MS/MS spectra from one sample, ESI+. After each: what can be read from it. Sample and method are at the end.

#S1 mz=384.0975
84.0465 ; intensité 0.39
102.0583 ; intensité 0.23
116.0704 ; intensité 0.17 C5H10NO2+
130.0492 ; intensité 0.59 C5H8NO3+
131.0430 ; intensité 0.21
132.0468 ; intensité 0.15
140.0128 ; intensité 0.17
142.0303 ; intensité 0.16 C4H6N4S+•
144.0687 ; intensité 0.14 C9H8N2+•
153.0690 ; intensité 0.20
155.0834 ; intensité 0.30
159.9865 ; intensité 0.17
160.0059 ; intensité 0.14 C5H6NO3S+
162.0211 ; intensité 0.36
177.0311 ; intensité 0.30
179.0490 ; intensité 0.19
181.0645 ; intensité 0.25
185.0380 ; intensité 0.22 C7H9N2O2S+ loss of C7H9N3O4
199.1071 ; intensité 0.17 C9H15N2O3+ loss of C5H3N3O3S
211.0153 ; intensité 0.18
219.0249 ; intensité 0.17
231.0422 ; intensité 1.00
233.0606 ; intensité 0.21 C8H13N2O4S+ loss of C6H5N3O2
235.0200 ; intensité 0.28
248.0683 ; intensité 0.14
257.0784 ; intensité 0.31
308.0924 ; intensité 0.18
340.1073 ; intensité 0.29 C13H18N5O4S+ loss of CO2
Best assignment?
Best ion formula, uncertain: C14H18N5O6S+. Confidence 0.64. Eluted at 215 s.
Chance of each structure for C14H17N5O6S [M+H]+: 12% Cc1nnc(NS(=O)(=O)c2ccc(NC(=O)CCC(N)C(=O)O)cc2)o1 (in silico); 88% none of these

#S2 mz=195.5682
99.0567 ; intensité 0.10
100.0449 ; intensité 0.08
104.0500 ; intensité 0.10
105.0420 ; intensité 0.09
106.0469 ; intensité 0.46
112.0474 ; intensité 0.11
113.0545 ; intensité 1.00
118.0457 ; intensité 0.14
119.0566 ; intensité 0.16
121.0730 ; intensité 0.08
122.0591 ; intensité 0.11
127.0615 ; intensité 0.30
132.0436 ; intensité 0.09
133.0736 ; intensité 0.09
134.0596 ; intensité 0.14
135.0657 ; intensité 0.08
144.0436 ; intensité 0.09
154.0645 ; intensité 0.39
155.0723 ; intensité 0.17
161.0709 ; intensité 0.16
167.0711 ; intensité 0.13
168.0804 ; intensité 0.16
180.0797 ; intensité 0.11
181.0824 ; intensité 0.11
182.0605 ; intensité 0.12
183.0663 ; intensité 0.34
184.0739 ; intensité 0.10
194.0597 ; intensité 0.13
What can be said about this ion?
Unknown. Eluted at 217 s.

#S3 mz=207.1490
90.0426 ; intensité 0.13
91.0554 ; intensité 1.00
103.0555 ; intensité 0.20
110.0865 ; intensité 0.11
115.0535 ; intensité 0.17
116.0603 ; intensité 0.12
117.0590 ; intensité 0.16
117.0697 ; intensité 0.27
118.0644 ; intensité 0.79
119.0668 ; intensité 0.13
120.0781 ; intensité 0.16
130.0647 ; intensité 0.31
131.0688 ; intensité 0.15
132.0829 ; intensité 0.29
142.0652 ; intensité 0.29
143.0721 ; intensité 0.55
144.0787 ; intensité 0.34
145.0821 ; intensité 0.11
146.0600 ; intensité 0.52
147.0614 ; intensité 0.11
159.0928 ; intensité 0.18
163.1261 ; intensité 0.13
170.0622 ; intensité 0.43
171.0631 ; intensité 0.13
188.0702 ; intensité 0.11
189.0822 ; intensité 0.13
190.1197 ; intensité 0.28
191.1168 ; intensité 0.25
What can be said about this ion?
Ion formula C12H19N2O+; adduct and structure open. This scan alone may not settle the call. Eluted at 215 s.

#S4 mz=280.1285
91.0545 ; intensité 0.65 C7H7+ loss of C6H11N3O4
92.0607 ; intensité 0.25
93.0715 ; intensité 0.12
96.0899 ; intensité 0.12
103.0543 ; intensité 0.32 C8H7+ loss of C5H11N3O4
115.0203 ; intensité 0.13
119.0501 ; intensité 0.13 C8H7O+ loss of C5H11N3O3
120.0810 ; intensité 0.53 C8H10N+ loss of C5H8N2O4
121.0815 ; intensité 0.13
124.0761 ; intensité 0.10 C7H10NO+ loss of C6H8N2O3
136.0734 ; intensité 0.41
142.0876 ; intensité 0.11
144.0822 ; intensité 0.14
145.0776 ; intensité 0.14
147.0920 ; intensité 0.13 C9H11N2+ loss of C4H7NO4
148.1000 ; intensité 0.11 C9H12N2+•
150.0782 ; intensité 0.68 C8H10N2O+•
154.0635 ; intensité 0.24 C8H10O3+•
157.0672 ; intensité 0.17
172.0761 ; intensité 0.61 C11H10NO+ loss of C2H8N2O3
173.0741 ; intensité 0.14
175.0878 ; intensité 0.27 C10H11N2O+ loss of C3H7NO3
176.0874 ; intensité 0.12
182.0569 ; intensité 0.36 C7H8N3O3+ loss of C6H10O
200.0692 ; intensité 1.00
201.0823 ; intensité 0.12
221.0970 ; intensité 0.15
246.0746 ; intensité 0.13
Annotation?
Best ion formula, uncertain: C13H18N3O4+. This scan alone may not settle the call. Confidence 0.72. Eluted at 176 s.

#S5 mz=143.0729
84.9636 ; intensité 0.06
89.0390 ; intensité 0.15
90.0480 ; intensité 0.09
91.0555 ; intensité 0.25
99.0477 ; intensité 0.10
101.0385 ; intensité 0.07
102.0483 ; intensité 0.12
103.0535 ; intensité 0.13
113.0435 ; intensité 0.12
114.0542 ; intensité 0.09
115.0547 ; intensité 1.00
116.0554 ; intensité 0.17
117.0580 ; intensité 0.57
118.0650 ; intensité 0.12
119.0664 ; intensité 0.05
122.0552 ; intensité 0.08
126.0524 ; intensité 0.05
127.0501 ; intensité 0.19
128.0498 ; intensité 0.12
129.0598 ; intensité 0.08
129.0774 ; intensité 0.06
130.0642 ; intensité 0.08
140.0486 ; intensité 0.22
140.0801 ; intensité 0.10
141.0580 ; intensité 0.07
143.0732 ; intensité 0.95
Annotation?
Fragments with one fitting formula: 128.0498 C9H6N+, 115.0547 C9H7+, 103.0535 C8H7+, 101.0385 C8H5+, 89.0390 C7H5+. Eluted at 193 s.

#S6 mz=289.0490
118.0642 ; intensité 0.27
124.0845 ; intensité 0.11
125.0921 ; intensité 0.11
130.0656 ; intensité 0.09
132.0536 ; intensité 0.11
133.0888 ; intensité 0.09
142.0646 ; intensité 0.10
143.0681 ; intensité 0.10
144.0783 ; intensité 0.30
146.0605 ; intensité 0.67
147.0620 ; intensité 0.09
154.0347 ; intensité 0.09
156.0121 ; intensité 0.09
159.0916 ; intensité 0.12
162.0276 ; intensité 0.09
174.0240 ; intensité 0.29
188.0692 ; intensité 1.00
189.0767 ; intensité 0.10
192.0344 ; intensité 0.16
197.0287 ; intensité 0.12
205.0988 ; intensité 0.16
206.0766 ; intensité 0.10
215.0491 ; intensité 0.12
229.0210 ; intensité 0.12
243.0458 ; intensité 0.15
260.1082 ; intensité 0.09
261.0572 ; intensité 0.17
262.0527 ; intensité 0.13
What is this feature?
Neutral losses: C2H2O3 to 215.0491. Tentative formulas, best first: C10H13N2O6S+, score 0.55. If right, neutral C10H12N2O6S, [M+H]+. Under C10H13N2O6S+: peaks explained: 215.0491 C8H11N2O3S+, 189.0767 C8H13O5+, 156.0121 C6H6NO2S+, 154.0347 C3H8NO6+, 146.0605 C9H8NO+, 142.0646 C10H8N+, 130.0656 C9H8N+, 118.0642 C8H8N+. Eluted at 201 s.

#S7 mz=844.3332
85.0295 ; intensité 0.17
129.1013 ; intensité 0.39
130.0506 ; intensité 0.14 C5H8NO3+
132.1062 ; intensité 0.14
195.1105 ; intensité 0.17
258.1490 ; intensité 0.24
289.1902 ; intensité 0.14
301.1707 ; intensité 0.12
329.1293 ; intensité 0.16
329.1853 ; intensité 0.15
383.1874 ; intensité 0.16
401.2011 ; intensité 0.43
418.2311 ; intensité 0.20
454.2340 ; intensité 0.13
472.2391 ; intensité 0.49
473.2404 ; intensité 0.20
475.0438 ; intensité 0.13
544.2814 ; intensité 0.15
561.2834 ; intensité 1.00
561.3771 ; intensité 0.16
562.2960 ; intensité 0.42
586.2794 ; intensité 0.13
657.3027 ; intensité 0.13
658.2997 ; intensité 0.14
713.3525 ; intensité 0.13
746.3548 ; intensité 0.94 C31H52N7O14+ loss of H3PO4
747.3541 ; intensité 0.31
844.3366 ; intensité 0.13 precursor
What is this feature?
[M+H]+ of C31H54N7O18P; a weak lead is CC(=O)NC1C(OP(=O)(O)O)OC(CO)C(O)C1OC(C)C(=O)NC(C)C(=O)NC(CCC(=O)NC(CCCCN)C(=O)NC(C)C(=O)NC(C)C(=O)O)C(=O)O or something close to it. This scan alone may not settle the call. Confidence 0.54. Eluted at 215 s.
Chance of each structure for C31H54N7O18P [M+H]+: 54% CC(=O)NC1C(OP(=O)(O)O)OC(CO)C(O)C1OC(C)C(=O)NC(C)C(=O)NC(CCC(=O)NC(CCCCN)C(=O)NC(C)C(=O)NC(C)C(=O)O)C(=O)O; 46% none of these

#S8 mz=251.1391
89.0392 ; intensité 0.04 C7H5+ loss of C6H14N2O3
117.0335 ; intensité 0.14 C8H5O+ loss of C5H14N2O2
135.0440 ; intensité 0.28 C8H7O2+ loss of C5H12N2O
136.0465 ; intensité 0.02
145.0287 ; intensité 0.22
163.0395 ; intensité 1.00 C9H7O3+ caffeoyl acylium
164.0423 ; intensité 0.06
Annotation?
Likely Caffeoyl putrescin, NCCCCNC(=O)C=Cc1ccc(O)c(O)c1 (C13H18N2O3, [M+H]+). Likely class: Cinnamic acids and derivatives. Confidence 0.88. Eluted at 220 s.
Chance of each structure for C13H18N2O3 [M+H]+: 88% Caffeoyl putrescin, NCCCCNC(=O)C=Cc1ccc(O)c(O)c1; 12% none of these

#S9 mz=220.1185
78.0379 ; intensité 0.09
82.0653 ; intensité 0.07 C5H8N+ loss of C4H10O5
85.0656 ; intensité 0.12 C5H9O+ loss of C4H9NO4
90.0558 ; intensité 0.15 C3H8NO2+ loss of C6H10O3
94.0658 ; intensité 0.12 C6H8N+ loss of C3H10O5
95.0510 ; intensité 0.26
96.0431 ; intensité 0.11
96.0818 ; intensité 0.22 C6H10N+ loss of C3H8O5
98.0219 ; intensité 0.35
98.0449 ; intensité 0.14
99.0813 ; intensité 0.09 C6H11O+ loss of C3H7NO4
112.0726 ; intensité 0.15
113.0596 ; intensité 0.17 C6H9O2+ loss of C3H9NO3
114.0584 ; intensité 0.08
116.0336 ; intensité 0.09 C4H6NO3+ loss of C5H12O2
120.0817 ; intensité 0.09 C8H10N+ loss of CH8O5
124.0751 ; intensité 1.00 C7H10NO+ loss of C2H8O4
124.1132 ; intensité 0.07
125.0739 ; intensité 0.12
130.0619 ; intensité 0.07
131.0779 ; intensité 0.08
138.0915 ; intensité 0.07 C8H12NO+ loss of CH6O4
142.0883 ; intensité 0.46
143.0894 ; intensité 0.07
148.0996 ; intensité 0.10
184.0951 ; intensité 0.17
185.1023 ; intensité 0.08
202.1068 ; intensité 0.34 C9H16NO4+ loss of H2O
Annotation?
Likely pantothenic acid, CC(C)(CO)C(O)C(=O)NCCC(=O)O (C9H17NO5, [M+H]+). Likely class: Organooxygen compounds. Confidence 0.88. Eluted at 173 s.
Chance of each structure for C9H17NO5 [M+H]+: 88% pantothenic acid, CC(C)(CO)C(O)C(=O)NCCC(=O)O; 12% none of these

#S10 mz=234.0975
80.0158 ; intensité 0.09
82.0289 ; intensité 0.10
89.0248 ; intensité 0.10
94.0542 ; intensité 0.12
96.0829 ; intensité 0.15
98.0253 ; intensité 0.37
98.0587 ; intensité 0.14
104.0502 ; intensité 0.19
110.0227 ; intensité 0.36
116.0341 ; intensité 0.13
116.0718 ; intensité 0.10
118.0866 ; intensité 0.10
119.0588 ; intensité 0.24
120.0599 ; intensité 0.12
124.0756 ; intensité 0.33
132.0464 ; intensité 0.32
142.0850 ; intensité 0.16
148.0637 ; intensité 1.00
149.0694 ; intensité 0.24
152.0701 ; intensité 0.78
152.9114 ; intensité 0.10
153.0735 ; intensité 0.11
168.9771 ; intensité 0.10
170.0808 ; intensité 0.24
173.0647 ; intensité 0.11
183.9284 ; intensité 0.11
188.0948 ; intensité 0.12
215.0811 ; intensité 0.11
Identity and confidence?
Ion formula C9H16NO6+; adduct and structure open. This scan alone may not settle the call. Eluted at 231 s.

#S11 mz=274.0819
115.0830 ; intensité 0.02
132.0994 ; intensité 0.03
135.0407 ; intensité 0.02
139.0356 ; intensité 0.02
145.0824 ; intensité 0.03
146.0564 ; intensité 0.02
156.0445 ; intensité 0.03
157.0739 ; intensité 0.03
158.0573 ; intensité 0.04
160.0412 ; intensité 0.04
162.0543 ; intensité 0.05 C9H8NO2+ loss of C4H4N2O2
172.0867 ; intensité 0.05 C10H10N3+ loss of C3H2O4
174.0564 ; intensité 0.06
176.0722 ; intensité 0.13
182.0707 ; intensité 0.04 C11H8N3+ loss of C2H4O4
186.0556 ; intensité 0.14 C11H8NO2+ loss of C2H4N2O2
187.0573 ; intensité 0.03
200.0821 ; intensité 0.13 C11H10N3O+ loss of C2H2O3
201.0660 ; intensité 0.12 C11H9N2O2+ loss of C2H3NO2
203.0817 ; intensité 0.23 C11H11N2O2+ loss of C2HNO2
204.0849 ; intensité 0.04
210.0653 ; intensité 0.03
213.0655 ; intensité 0.11 C12H9N2O2+ loss of CH3NO2
214.0668 ; intensité 0.04
228.0764 ; intensité 1.00 C12H10N3O2+ loss of CH2O2
229.0811 ; intensité 0.11
230.0887 ; intensité 0.08
274.0844 ; intensité 0.22 precursor
Annotation?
Likely formula C13H11N3O4 ([M+H]+, ion C13H12N3O4+). Confidence 0.77. Eluted at 197 s.

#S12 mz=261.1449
84.0451 ; intensité 0.86 C4H6NO+ loss of C7H15NO4
85.0295 ; intensité 0.14
85.0480 ; intensité 0.12
86.0970 ; intensité 0.76 C5H12N+ loss of C6H9NO5
86.1203 ; intensité 0.18
87.0992 ; intensité 0.13
102.0588 ; intensité 0.22
103.0557 ; intensité 0.14
109.0230 ; intensité 0.14
110.0700 ; intensité 0.16
115.0750 ; intensité 0.13 C6H11O2+ loss of C5H10N2O3
122.0595 ; intensité 0.12 C7H8NO+ loss of C4H13NO4
130.0492 ; intensité 0.58 C5H8NO3+ loss of C6H13NO2
132.0985 ; intensité 0.18
137.0244 ; intensité 0.14 C7H5O3+ loss of C4H16N2O2
141.0654 ; intensité 0.14 C6H9N2O2+ loss of C5H12O3
142.0488 ; intensité 0.24
146.0563 ; intensité 0.14
147.0497 ; intensité 0.20
152.1059 ; intensité 0.27
152.1305 ; intensité 0.12
170.1170 ; intensité 0.48 C9H16NO2+ loss of C2H5NO3
171.1156 ; intensité 0.16
197.1257 ; intensité 0.14
198.1116 ; intensité 1.00 C10H16NO3+ loss of CH5NO2
199.1164 ; intensité 0.23
243.1404 ; intensité 0.12
244.1170 ; intensité 0.41 C11H18NO5+ loss of NH3
Best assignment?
[M+H]+ of C11H20N2O5; a weak lead is CC(C)CC(NC(CCC(N)=O)C(=O)O)C(=O)O or something close to it. Likely class: Carboxylic acids and derivatives. Confidence 0.55. Eluted at 214 s.
Chance of each structure for C11H20N2O5 [M+H]+: 55% CC(C)CC(NC(CCC(N)=O)C(=O)O)C(=O)O; 27% gamma-Glutamylleucine, CC(C)CC(NC(=O)CCC(N)C(=O)O)C(=O)O; 4% gamma-Glu-Ile, CCC(C)C(NC(=O)CCC(N)C(=O)O)C(=O)O; 14% none of these

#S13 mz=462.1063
105.9967 ; intensité 0.04 C2H4NO2S+
108.0098 ; intensité 0.09
110.0288 ; intensité 0.04
112.0310 ; intensité 0.04
123.0434 ; intensité 0.04 C7H7O2+
161.0563 ; intensité 0.04
162.0297 ; intensité 0.11
163.0384 ; intensité 1.00 C9H7O3+
164.0431 ; intensité 0.15
164.0727 ; intensité 0.05
165.0535 ; intensité 0.15
177.0589 ; intensité 0.07 C7H13O3S+
182.0288 ; intensité 0.04 C4H8NO7+
184.9934 ; intensité 0.04 C3H5O9+
206.0798 ; intensité 0.05
210.0229 ; intensité 0.05 C9H8NO3S+
213.1319 ; intensité 0.04 C12H21OS+
228.0322 ; intensité 0.79 C9H10NO4S+
229.0347 ; intensité 0.13
230.0295 ; intensité 0.05 C8H8NO7+
270.0435 ; intensité 0.20 C11H12NO5S+ loss of C7H12O6
271.0456 ; intensité 0.05
281.0961 ; intensité 0.05
288.0522 ; intensité 0.08 C11H14NO6S+ loss of C7H10O5
289.2075 ; intensité 0.05
444.0949 ; intensité 0.06 C18H22NO10S+ loss of H2O
445.0845 ; intensité 0.04
462.1104 ; intensité 0.08 precursor
Best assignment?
Likely formula C18H23NO11S ([M+H]+, ion C18H24NO11S+). Confidence 0.87. Eluted at 231 s.

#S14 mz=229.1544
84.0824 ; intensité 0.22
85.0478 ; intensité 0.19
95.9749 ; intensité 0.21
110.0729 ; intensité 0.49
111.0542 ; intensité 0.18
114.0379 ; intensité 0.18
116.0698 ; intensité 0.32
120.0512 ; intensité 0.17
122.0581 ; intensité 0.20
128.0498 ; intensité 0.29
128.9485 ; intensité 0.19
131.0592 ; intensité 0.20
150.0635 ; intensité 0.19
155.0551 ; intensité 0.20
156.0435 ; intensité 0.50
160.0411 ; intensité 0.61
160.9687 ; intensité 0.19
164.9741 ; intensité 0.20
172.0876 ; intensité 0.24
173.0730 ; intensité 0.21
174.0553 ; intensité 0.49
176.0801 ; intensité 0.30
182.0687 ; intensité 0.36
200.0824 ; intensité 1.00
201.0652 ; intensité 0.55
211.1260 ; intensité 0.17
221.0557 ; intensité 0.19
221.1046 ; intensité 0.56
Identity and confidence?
Ion formula C11H21N2O3+; adduct and structure open. This scan alone may not settle the call. Much of the strong signal is not assigned to this ion. Eluted at 228 s.

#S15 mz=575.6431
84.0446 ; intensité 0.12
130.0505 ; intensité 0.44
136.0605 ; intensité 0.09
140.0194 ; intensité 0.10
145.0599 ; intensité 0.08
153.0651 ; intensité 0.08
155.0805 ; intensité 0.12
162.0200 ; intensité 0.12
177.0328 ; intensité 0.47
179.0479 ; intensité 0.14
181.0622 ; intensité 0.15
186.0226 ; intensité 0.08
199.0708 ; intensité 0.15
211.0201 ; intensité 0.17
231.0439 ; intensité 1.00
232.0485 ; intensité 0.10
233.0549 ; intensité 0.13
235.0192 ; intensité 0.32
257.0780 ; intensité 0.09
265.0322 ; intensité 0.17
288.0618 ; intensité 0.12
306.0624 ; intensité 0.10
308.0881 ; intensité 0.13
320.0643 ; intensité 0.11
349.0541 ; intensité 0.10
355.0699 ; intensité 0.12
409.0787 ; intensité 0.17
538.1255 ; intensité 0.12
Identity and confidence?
Fragments with one fitting formula: 145.0599 C5H9N2O3+, 130.0505 C5H8NO3+, 84.0446 C4H6NO+. Eluted at 214 s.

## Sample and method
Organism or sample type: Solanum tuberosum
Instrument: maXis Impact
Preparation in this study: Potato samples processed by six cooking methods, extracted, 5 ul injected on C18 reversed-phase UHPLC, Bruker maXis Impact, positive-mode LC-MS/MS.
Run details: strain: Russet Burbank; flesh color: White; method: C18 reversed-phase, positive polarity, maXis Impact; treatment: raw (unprocessed); material: potato tuber
Title: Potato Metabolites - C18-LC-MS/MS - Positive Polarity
